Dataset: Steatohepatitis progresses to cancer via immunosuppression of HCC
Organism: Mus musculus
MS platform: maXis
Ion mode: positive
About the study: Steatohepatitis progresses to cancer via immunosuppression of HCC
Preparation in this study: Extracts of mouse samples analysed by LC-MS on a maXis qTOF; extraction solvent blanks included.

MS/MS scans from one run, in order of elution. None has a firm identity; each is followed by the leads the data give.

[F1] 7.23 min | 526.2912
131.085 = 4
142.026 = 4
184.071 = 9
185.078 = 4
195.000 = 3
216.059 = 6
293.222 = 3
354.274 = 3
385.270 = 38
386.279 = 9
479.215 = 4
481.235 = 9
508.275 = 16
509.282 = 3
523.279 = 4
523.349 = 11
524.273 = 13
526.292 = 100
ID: Fragment formulas: 481.235 C25H38O7P+, 386.279 C21H41NO3P+, 293.222 C15H34O3P+, 184.071 C5H15NO4P+, 142.026 C2H9NO4P+, 131.085 C10H11+. The ion is C27H45NO7P+.

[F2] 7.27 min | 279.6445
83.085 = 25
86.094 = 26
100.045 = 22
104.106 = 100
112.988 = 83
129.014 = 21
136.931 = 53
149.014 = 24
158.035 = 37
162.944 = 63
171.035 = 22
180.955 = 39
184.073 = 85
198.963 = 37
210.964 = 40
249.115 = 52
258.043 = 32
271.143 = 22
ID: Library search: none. No confident formula.

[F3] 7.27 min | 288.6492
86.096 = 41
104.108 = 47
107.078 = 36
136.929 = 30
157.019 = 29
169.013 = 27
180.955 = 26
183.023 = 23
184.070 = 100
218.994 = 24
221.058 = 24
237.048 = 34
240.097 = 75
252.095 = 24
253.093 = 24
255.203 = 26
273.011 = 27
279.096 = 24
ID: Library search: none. No confident formula. Low-mass fragments fit 86.096 C5H12N+.

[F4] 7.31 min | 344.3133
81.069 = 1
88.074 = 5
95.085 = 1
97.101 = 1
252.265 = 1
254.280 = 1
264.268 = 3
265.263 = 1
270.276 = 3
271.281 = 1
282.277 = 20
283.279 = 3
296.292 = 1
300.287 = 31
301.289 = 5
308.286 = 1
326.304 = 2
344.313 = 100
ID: Likely formula C20H41NO3 ([M+H]+, ion C20H42NO3+). Confidence 0.74.
Candidates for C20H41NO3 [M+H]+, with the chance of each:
  4-(hydroxymethyl)-2-methyl-6-tetradecyl-1,3-oxazinan-5-ol, CCCCCCCCCCCCCCC1OC(C)NC(CO)C1O, p=0.10
  not listed, p=0.90

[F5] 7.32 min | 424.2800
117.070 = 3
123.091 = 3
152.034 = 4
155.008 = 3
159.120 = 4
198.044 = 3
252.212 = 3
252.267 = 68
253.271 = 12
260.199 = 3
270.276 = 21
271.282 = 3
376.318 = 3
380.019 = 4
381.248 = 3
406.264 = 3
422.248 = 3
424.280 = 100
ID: Tentative composition C20H43NO6P+. This scan alone may not settle the call. Confidence 0.76.

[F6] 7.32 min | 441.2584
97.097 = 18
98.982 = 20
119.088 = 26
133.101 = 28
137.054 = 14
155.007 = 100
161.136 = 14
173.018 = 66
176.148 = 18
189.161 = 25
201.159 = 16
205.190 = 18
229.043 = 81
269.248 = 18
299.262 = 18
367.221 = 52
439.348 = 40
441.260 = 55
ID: Tentative composition C20H42O8P+. This scan alone may not settle the call. Some main peaks are unassigned, so the spectrum may be mixed.

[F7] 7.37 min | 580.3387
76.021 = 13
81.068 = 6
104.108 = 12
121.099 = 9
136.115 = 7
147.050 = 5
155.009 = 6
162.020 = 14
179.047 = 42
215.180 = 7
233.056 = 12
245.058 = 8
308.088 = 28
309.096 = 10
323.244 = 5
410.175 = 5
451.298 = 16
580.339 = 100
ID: Fragment formulas: 233.056 C11H9N2O4+, 104.108 C5H14NO+, 76.021 C2H6NS+. Likely formula C30H49N3O6S ([M+H]+, ion C30H50N3O6S+). Confidence 0.75.
Candidates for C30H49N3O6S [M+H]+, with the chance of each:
  CC(C)=CCCC(C)=CCCC(C)=CCCC(C)=CCSCC(NC(=O)CCC(N)C(=O)O)C(=O)NCC(=O)O, p=0.38
  CC(C)=CCCC(C)=CCCC(C)=CCCC(C)=CCNC(CCC(=O)NC(CS)C(=O)NCC(=O)O)C(=O)O, p=0.18
  not listed, p=0.44

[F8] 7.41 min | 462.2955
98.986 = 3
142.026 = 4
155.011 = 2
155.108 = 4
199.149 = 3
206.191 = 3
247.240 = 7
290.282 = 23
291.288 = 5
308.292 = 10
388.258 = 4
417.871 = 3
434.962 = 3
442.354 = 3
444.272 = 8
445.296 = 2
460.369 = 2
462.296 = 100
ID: Tentatively the lipid LPE O-18:3 (C23H44NO6P, [M+H]+). This scan alone may not settle the call. Confidence 0.68.

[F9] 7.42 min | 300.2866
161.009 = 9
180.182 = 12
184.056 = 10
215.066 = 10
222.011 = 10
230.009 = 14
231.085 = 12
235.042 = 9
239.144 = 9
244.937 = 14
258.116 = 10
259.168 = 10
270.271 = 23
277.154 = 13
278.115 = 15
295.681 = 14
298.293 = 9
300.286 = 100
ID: Tentative composition C18H38NO2+. This scan alone may not settle the call.

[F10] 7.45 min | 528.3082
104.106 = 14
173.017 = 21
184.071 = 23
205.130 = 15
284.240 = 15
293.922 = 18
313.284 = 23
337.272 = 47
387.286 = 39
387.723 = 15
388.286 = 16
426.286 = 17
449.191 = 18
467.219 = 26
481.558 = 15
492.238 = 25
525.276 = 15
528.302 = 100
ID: Main product ions: 387.286 C25H39O3+, 337.272 C21H37O3+, 184.071 C5H15NO4P+. Tentative composition C27H47NO7P+.

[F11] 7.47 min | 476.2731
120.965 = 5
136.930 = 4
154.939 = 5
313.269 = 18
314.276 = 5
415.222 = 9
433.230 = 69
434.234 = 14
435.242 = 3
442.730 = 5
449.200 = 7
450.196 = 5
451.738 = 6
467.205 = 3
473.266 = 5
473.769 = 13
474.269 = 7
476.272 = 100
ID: Probably LPE 16:0, C21H44NO7P, as [M+Na]+. Confidence 0.77.

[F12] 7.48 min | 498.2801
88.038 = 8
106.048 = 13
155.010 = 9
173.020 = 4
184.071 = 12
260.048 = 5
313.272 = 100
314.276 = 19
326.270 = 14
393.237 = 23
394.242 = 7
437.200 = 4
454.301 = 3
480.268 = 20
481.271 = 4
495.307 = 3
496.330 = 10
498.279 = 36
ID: Tentatively the lipid LPS 16:0 (C22H44NO9P, [M+H]+). Confidence 0.65.

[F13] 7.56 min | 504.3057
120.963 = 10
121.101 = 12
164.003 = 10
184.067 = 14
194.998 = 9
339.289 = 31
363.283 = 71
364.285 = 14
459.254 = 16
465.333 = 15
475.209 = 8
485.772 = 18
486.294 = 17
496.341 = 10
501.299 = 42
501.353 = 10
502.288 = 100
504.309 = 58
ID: The ion is C25H47NO7P+. This scan alone may not settle the call.

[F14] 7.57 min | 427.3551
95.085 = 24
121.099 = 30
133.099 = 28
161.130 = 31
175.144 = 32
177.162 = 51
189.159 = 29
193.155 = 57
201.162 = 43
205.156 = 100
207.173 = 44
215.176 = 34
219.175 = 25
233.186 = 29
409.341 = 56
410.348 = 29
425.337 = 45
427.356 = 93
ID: The ion is C29H47O2+. This scan alone may not settle the call. Some main peaks are unassigned, so the spectrum may be mixed.

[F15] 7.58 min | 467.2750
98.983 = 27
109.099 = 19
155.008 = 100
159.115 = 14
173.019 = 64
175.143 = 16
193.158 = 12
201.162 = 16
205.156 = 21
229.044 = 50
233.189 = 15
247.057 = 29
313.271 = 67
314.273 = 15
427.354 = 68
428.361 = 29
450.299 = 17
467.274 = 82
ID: Tentative composition C22H44O8P+. This scan alone may not settle the call.
